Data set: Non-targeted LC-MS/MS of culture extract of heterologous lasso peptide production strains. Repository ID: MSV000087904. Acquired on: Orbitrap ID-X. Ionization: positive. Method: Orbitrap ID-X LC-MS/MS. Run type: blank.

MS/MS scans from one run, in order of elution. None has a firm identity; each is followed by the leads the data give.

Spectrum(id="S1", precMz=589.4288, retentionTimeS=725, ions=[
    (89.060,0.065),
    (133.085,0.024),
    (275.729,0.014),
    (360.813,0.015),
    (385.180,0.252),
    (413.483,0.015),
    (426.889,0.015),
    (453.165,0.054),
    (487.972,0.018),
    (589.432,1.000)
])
By mass alone: 89.060 C4H9O2+. Often a marker: 89.060 (polyethylene glycol unit); isomers are possible.

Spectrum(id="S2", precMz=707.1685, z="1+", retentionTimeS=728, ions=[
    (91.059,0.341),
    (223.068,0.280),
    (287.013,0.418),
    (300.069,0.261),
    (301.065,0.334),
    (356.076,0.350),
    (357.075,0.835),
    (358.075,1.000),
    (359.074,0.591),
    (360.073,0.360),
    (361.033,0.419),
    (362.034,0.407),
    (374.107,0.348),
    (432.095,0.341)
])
No confident match or formula.

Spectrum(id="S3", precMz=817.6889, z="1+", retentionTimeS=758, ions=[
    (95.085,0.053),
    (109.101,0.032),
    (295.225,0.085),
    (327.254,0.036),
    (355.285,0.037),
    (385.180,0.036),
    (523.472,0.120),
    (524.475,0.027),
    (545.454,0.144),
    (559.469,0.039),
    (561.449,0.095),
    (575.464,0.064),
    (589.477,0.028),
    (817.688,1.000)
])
By mass alone: 109.101 C8H13+, 95.085 C7H11+.
